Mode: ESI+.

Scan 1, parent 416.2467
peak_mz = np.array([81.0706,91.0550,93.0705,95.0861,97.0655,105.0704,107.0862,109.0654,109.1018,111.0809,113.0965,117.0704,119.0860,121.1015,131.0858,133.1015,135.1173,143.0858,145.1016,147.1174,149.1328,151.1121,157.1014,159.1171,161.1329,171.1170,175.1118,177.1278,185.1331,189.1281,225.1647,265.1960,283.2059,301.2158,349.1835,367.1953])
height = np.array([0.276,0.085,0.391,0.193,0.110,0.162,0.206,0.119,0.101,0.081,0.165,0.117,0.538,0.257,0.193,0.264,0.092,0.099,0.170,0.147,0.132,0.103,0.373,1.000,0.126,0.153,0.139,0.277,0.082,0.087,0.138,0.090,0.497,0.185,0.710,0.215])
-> Tentative composition C21H38NO5S+. Eluted at 305 s.
Fragment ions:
  81.0706 = C6H9+
  91.0550 = C7H7+
  93.0705 = C7H9+
  95.0861 = C7H11+
  97.0655 = C6H9O+
  105.0704 = C8H9+
  107.0862 = C8H11+
  109.0654 = C7H9O+
  109.1018 = C8H13+
  111.0809 = C7H11O+
  113.0965 = C7H13O+
  117.0704 = C9H9+
  119.0860 = C9H11+
  121.1015 = C9H13+
  131.0858 = C10H11+
  133.1015 = C10H13+
  135.1173 = C10H15+
  143.0858 = C11H11+
  145.1016 = C11H13+
  147.1174 = C11H15+
  149.1328 = C11H17+
  151.1121 = C10H15O+
  157.1014 = C12H13+
  159.1171 = C12H15+
  161.1329 = C12H17+
  171.1170 = C13H15+
  175.1118 = C12H15O+
  177.1278 = C12H17O+
  185.1331 = C14H17+
  189.1281 = C13H17O+
  225.1647 = C17H21+
  265.1960 = C20H25+
  283.2059 = C20H27O+
  349.1835 = C20H29O3S+ (CH9NO2 lost)
  367.1953 = C20H31O4S+ (CH7NO lost)

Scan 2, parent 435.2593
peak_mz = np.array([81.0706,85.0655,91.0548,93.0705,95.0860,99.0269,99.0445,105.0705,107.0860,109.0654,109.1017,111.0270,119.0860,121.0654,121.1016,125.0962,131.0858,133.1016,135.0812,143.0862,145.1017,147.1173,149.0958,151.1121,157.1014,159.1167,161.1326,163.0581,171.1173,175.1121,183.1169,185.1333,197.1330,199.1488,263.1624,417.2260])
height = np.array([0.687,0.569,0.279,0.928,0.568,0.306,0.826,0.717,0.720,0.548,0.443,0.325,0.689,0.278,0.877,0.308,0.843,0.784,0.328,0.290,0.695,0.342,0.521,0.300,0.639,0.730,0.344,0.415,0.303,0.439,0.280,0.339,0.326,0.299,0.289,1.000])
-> Fragments with one fitting formula: 171.1173 C13H15+, 161.1326 C12H17+, 157.1014 C12H13+, 147.1173 C11H15+, 145.1017 C11H13+, 143.0862 C11H11+, 135.0812 C9H11O+, 133.1016 C10H13+, 131.0858 C10H11+, 121.1016 C9H13+, 121.0654 C8H9O+, 119.0860 C9H11+, 109.1017 C8H13+, 109.0654 C7H9O+, 107.0860 C8H11+, 105.0705 C8H9+, 99.0445 C5H7O2+, 95.0860 C7H11+, 93.0705 C7H9+, 91.0548 C7H7+, 85.0655 C5H9O+, 81.0706 C6H9+. Possible markers: 91.0548 (benzyl or tropylium). Eluted at 304 s.

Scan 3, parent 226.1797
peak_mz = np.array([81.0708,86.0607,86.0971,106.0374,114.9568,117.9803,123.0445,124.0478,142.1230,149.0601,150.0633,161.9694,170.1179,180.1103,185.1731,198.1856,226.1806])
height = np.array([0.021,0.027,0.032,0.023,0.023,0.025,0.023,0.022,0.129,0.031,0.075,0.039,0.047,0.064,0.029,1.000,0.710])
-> Tentatively 5-(dibutylamino)-5-oxopentanoic acid, CCCCN(CCCC)C(=O)CCCC(=O)O (C13H25NO3, [M+H-H2O]+). Likely class: Fatty Acyls. Eluted at 277 s.
Chance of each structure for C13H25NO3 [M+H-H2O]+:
  5-(dibutylamino)-5-oxopentanoic acid, CCCCN(CCCC)C(=O)CCCC(=O)O 51%
  5-[bis(2-methylpropyl)amino]-5-oxopentanoic acid, CC(C)CN(CC(C)C)C(=O)CCCC(=O)O 6%
  none of these 43%
Fragment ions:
  142.1230 = C8H16NO+ (C5H8O lost)
  170.1179 = C9H16NO2+ (C4H8 lost)
  198.1856 = C12H24NO+ (CO lost)
  226.1806 = precursor

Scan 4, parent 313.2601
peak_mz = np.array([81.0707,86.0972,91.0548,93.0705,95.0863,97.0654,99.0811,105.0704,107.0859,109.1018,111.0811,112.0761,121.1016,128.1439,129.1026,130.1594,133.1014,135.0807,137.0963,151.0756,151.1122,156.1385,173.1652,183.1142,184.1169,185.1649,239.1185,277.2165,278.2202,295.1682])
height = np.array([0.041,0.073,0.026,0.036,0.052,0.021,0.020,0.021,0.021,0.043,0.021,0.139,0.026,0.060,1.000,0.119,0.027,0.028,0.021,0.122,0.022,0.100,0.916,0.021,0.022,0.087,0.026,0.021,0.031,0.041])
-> Fragments with one fitting formula: 130.1594 C8H20N+, 129.1026 C6H13N2O+, 128.1439 C8H18N+, 112.0761 C6H10NO+, 95.0863 C7H11+, 86.0972 C5H12N+. Formula candidates: C16H33N4O2+ (91% of fragment height). Eluted at 304 s.

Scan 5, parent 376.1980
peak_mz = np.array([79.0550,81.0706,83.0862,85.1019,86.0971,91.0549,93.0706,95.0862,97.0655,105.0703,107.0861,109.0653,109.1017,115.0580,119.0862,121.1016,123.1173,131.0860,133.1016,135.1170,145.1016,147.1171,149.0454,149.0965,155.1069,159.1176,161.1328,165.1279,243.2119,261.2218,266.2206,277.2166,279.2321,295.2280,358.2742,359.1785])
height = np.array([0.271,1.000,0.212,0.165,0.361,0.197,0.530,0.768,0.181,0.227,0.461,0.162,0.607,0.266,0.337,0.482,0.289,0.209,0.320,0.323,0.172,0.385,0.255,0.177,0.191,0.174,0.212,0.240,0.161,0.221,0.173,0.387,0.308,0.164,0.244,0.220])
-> Fragments with one fitting formula: 165.1279 C11H17O+, 161.1328 C12H17+, 159.1176 C12H15+, 149.0965 C10H13O+, 149.0454 C5H9O5+, 147.1171 C11H15+, 145.1016 C11H13+, 135.1170 C10H15+, 133.1016 C10H13+, 131.0860 C10H11+, 123.1173 C9H15+, 121.1016 C9H13+, 119.0862 C9H11+, 109.1017 C8H13+, 109.0653 C7H9O+, 107.0861 C8H11+, 105.0703 C8H9+, 97.0655 C6H9O+, 95.0862 C7H11+, 93.0706 C7H9+, 91.0549 C7H7+, 86.0971 C5H12N+, 85.1019 C6H13+, 83.0862 C6H11+, 81.0706 C6H9+, 79.0550 C6H7+. Possible markers: 91.0549 (benzyl or tropylium), 86.0971 (leucine or isoleucine immonium). Formula candidates: C17H30NO8+ (82% of fragment height); C18H34NO3S2+ (96% of fragment height). Eluted at 306 s.

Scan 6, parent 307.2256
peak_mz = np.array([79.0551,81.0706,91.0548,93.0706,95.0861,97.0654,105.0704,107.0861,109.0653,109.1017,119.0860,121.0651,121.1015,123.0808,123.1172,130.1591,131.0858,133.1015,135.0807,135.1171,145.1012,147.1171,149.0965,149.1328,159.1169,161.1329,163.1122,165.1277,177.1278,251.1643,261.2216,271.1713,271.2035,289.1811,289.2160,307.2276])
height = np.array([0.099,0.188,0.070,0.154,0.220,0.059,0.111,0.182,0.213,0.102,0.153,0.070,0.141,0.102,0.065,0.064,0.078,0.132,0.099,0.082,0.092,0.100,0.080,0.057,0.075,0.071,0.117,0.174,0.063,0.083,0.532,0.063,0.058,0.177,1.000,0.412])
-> Ion formula C19H31O3+; adduct and structure open. Eluted at 302 s.
Fragment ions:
  79.0551 = C6H7+
  81.0706 = C6H9+
  91.0548 = C7H7+
  93.0706 = C7H9+
  95.0861 = C7H11+
  97.0654 = C6H9O+
  105.0704 = C8H9+
  107.0861 = C8H11+
  109.0653 = C7H9O+
  109.1017 = C8H13+
  119.0860 = C9H11+
  121.0651 = C8H9O+
  121.1015 = C9H13+
  123.0808 = C8H11O+
  123.1172 = C9H15+
  131.0858 = C10H11+
  133.1015 = C10H13+
  135.0807 = C9H11O+
  135.1171 = C10H15+
  145.1012 = C11H13+
  147.1171 = C11H15+
  149.0965 = C10H13O+
  149.1328 = C11H17+
  159.1169 = C12H15+
  161.1329 = C12H17+
  163.1122 = C11H15O+
  165.1277 = C11H17O+
  177.1278 = C12H17O+
  251.1643 = C15H23O3+ (C4H8 lost)
  261.2216 = C18H29O+ (CH2O2 lost)
  307.2276 = precursor

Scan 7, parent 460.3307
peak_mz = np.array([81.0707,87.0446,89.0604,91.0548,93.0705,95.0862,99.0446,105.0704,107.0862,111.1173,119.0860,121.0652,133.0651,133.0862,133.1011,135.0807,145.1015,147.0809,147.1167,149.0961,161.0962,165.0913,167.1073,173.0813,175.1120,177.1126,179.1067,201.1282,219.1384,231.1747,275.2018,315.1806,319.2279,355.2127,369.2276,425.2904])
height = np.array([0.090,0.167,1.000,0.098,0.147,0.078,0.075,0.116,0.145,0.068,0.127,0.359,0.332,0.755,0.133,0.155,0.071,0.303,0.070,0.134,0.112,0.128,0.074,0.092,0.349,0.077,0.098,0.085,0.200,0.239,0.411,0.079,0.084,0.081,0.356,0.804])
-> Fragments with one fitting formula: 145.1015 C11H13+, 133.0862 C6H13O3+, 121.0652 C8H9O+, 119.0860 C9H11+, 111.1173 C8H15+, 107.0862 C8H11+, 105.0704 C8H9+, 99.0446 C5H7O2+, 95.0862 C7H11+, 93.0705 C7H9+, 91.0548 C7H7+, 89.0604 C4H9O2+, 87.0446 C4H7O2+, 81.0707 C6H9+. Possible markers: 133.0862 (polyethylene glycol unit), 89.0604 (polyethylene glycol unit). Eluted at 292 s.

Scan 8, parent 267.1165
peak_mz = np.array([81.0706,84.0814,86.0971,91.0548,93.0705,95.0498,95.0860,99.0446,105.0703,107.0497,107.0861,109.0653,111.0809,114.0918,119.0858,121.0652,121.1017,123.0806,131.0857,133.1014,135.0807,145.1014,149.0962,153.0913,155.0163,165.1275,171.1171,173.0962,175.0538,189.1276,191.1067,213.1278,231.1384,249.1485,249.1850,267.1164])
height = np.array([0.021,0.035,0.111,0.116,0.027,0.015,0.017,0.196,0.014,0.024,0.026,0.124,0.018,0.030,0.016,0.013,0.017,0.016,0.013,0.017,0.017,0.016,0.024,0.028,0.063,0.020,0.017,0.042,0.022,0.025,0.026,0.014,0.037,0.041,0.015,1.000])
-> Formula candidates: C13H19N2O2S+ (91% of fragment height). The first would be C13H18N2O2S as [M+H]+. Under C13H19N2O2S+: fragments: 191.1067 C12H15O2+, 189.1276 C13H17O+, 175.0538 C6H11N2O2S+, 173.0962 C12H13O+, 171.1171 C13H15+, 165.1275 C11H17O+, 155.0163 C7H7O2S+, 153.0913 C9H13O2+, 149.0962 C10H13O+, 145.1014 C11H13+, 135.0807 C9H11O+, 133.1014 C10H13+, 131.0857 C10H11+, 123.0806 C8H11O+, 121.1017 C9H13+, 121.0652 C8H9O+, 119.0858 C9H11+, 114.0918 C6H12NO+, 111.0809 C7H11O+, 109.0653 C7H9O+, 107.0861 C8H11+, 107.0497 C7H7O+, 105.0703 C8H9+, 99.0446 C5H7O2+, 95.0860 C7H11+, 95.0498 C6H7O+, 93.0705 C7H9+, 91.0548 C7H7+, 86.0971 C5H12N+, 84.0814 C5H10N+, 81.0706 C6H9+. Eluted at 286 s.

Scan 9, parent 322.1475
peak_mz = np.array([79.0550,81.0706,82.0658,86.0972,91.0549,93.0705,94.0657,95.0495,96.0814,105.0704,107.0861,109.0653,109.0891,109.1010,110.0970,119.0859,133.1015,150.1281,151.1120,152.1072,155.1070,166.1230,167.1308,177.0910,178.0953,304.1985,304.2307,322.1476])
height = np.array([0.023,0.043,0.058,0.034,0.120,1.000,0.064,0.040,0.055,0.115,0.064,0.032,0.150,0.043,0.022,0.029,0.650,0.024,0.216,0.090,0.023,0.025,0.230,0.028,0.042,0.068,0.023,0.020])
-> Ion C17H24NO3S+, likely [M+H]+ of C17H23NO3S; structure open. Eluted at 312 s.
Fragment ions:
  81.0706 = C6H9+
  82.0658 = C5H8N+
  91.0549 = C7H7+
  93.0705 = C7H9+
  94.0657 = C6H8N+
  96.0814 = C6H10N+
  105.0704 = C8H9+
  107.0861 = C8H11+
  109.1010 = C8H13+
  133.1015 = C10H13+
  151.1120 = C10H15O+
  152.1072 = C9H14NO+
  322.1476 = precursor

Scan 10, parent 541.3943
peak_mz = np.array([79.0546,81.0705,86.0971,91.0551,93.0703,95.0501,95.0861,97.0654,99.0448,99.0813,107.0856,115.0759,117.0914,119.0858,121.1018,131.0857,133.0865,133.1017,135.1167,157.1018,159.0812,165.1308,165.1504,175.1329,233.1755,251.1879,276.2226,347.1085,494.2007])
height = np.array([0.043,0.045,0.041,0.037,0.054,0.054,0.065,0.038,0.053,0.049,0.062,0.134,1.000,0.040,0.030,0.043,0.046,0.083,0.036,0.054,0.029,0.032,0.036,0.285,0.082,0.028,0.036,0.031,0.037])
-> Tentatively PPG (9), CC(O)COC(C)COC(C)COC(C)COC(C)COC(C)COC(C)COC(C)COC(C)CO (C27H56O10, [M+H]+). Eluted at 285 s.
Chance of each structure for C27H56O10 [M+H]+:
  PPG (9), CC(O)COC(C)COC(C)COC(C)COC(C)COC(C)COC(C)COC(C)COC(C)CO 64%
  none of these 36%
Fragment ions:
  79.0546 = C6H7+
  81.0705 = C6H9+
  93.0703 = C7H9+
  95.0501 = C6H7O+
  95.0861 = C7H11+
  99.0448 = C5H7O2+
  99.0813 = C6H11O+
  107.0856 = C8H11+
  115.0759 = C6H11O2+
  117.0914 = C6H13O2+
  131.0857 = C10H11+
  133.0865 = C6H13O3+
  133.1017 = C10H13+
  157.1018 = C12H13+
  175.1329 = C9H19O3+
  233.1755 = C12H25O4+

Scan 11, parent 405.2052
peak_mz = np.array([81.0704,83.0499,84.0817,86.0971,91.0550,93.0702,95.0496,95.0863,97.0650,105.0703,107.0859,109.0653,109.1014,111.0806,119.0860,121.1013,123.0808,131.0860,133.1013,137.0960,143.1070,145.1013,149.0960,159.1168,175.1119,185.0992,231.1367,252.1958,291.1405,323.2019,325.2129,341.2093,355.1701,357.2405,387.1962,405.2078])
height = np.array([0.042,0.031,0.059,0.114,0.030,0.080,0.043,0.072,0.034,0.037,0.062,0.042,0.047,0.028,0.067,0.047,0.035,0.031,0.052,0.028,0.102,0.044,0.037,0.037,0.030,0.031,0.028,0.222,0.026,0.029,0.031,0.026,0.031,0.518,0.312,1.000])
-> Precursor loses H2O to 387.1962. Fragments with one fitting formula: 145.1013 C11H13+, 133.1013 C10H13+, 131.0860 C10H11+, 123.0808 C8H11O+, 121.1013 C9H13+, 119.0860 C9H11+, 109.1014 C8H13+, 109.0653 C7H9O+, 107.0859 C8H11+, 105.0703 C8H9+, 97.0650 C6H9O+, 95.0863 C7H11+, 95.0496 C6H7O+, 93.0702 C7H9+, 91.0550 C7H7+, 86.0971 C5H12N+, 84.0817 C5H10N+, 83.0499 C5H7O+, 81.0704 C6H9+. Possible markers: 86.0971 (leucine or isoleucine immonium). Eluted at 287 s.

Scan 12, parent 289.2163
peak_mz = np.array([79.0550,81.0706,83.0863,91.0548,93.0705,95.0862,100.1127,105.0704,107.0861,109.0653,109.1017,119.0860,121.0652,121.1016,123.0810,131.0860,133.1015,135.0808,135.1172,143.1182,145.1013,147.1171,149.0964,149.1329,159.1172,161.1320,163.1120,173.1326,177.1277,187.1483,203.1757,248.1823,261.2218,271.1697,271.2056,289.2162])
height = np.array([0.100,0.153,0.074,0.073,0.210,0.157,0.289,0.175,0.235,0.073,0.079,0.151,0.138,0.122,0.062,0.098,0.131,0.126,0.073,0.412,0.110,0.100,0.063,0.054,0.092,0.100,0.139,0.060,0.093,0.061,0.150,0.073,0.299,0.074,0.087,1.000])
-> Ion formula C19H29O2+; adduct and structure open. Eluted at 295 s.
Fragment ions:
  79.0550 = C6H7+
  81.0706 = C6H9+
  83.0863 = C6H11+
  91.0548 = C7H7+
  93.0705 = C7H9+
  95.0862 = C7H11+
  105.0704 = C8H9+
  107.0861 = C8H11+
  109.0653 = C7H9O+
  109.1017 = C8H13+
  119.0860 = C9H11+
  121.0652 = C8H9O+
  121.1016 = C9H13+
  123.0810 = C8H11O+
  131.0860 = C10H11+
  133.1015 = C10H13+
  135.0808 = C9H11O+
  135.1172 = C10H15+
  145.1013 = C11H13+
  147.1171 = C11H15+
  149.0964 = C10H13O+
  149.1329 = C11H17+
  159.1172 = C12H15+
  163.1120 = C11H15O+
  173.1326 = C13H17+
  177.1277 = C12H17O+
  187.1483 = C14H19+
  261.2218 = C18H29O+ (CO lost)
  289.2162 = precursor

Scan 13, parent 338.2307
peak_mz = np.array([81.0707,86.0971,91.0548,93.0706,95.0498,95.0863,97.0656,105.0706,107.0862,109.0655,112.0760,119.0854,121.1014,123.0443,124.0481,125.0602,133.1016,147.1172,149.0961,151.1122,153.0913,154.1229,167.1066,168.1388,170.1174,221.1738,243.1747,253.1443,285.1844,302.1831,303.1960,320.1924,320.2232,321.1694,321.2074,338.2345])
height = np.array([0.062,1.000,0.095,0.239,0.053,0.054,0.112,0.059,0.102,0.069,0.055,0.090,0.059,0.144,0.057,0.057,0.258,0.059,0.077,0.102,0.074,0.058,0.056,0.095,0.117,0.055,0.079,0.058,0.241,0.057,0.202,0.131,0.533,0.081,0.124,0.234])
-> Fragments with one fitting formula: 168.1388 C10H18NO+, 133.1016 C10H13+, 125.0602 C7H9O2+, 121.1014 C9H13+, 119.0854 C9H11+, 112.0760 C6H10NO+, 109.0655 C7H9O+, 107.0862 C8H11+, 105.0706 C8H9+, 97.0656 C6H9O+, 95.0863 C7H11+, 95.0498 C6H7O+, 93.0706 C7H9+, 91.0548 C7H7+, 86.0971 C5H12N+, 81.0707 C6H9+. Possible markers: 86.0971 (leucine or isoleucine immonium). Eluted at 289 s.

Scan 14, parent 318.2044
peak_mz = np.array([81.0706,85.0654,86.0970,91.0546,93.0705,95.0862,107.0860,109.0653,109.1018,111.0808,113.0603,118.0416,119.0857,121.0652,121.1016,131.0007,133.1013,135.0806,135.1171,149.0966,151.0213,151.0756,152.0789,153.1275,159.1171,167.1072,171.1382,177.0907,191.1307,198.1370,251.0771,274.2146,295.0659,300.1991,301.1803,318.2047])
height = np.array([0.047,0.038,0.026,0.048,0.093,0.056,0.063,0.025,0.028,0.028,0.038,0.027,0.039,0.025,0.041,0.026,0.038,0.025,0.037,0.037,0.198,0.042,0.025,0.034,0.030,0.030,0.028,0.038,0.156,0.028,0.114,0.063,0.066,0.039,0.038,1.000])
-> Precursor loses CO2 to 274.2146. Fragments with one fitting formula: 149.0966 C10H13O+, 135.1171 C10H15+, 133.1013 C10H13+, 121.1016 C9H13+, 121.0652 C8H9O+, 119.0857 C9H11+, 113.0603 C6H9O2+, 111.0808 C7H11O+, 109.1018 C8H13+, 109.0653 C7H9O+, 107.0860 C8H11+, 95.0862 C7H11+, 93.0705 C7H9+, 91.0546 C7H7+, 86.0970 C5H12N+, 85.0654 C5H9O+, 81.0706 C6H9+. Possible markers: 91.0546 (benzyl or tropylium). Eluted at 301 s.

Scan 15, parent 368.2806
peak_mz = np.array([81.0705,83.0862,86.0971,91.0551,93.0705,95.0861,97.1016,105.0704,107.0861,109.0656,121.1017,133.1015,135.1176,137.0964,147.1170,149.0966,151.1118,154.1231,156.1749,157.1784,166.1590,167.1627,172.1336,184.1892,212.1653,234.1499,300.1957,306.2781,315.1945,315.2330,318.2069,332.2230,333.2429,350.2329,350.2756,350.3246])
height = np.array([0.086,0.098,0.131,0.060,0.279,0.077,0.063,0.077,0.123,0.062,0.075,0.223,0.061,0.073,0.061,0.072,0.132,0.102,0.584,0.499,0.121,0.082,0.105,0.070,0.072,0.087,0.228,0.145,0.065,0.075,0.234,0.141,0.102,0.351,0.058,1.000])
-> Tentative composition C21H38NO4+. Eluted at 311 s.

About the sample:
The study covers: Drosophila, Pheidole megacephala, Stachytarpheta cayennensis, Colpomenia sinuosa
Instrument: Q Exactive
Latitude and longitude as deposited: 21.64 N, 158.07 W
Material: seawater dissolved organic matter
Method: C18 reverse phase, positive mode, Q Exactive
Extract: methanol (100%)
Dataset: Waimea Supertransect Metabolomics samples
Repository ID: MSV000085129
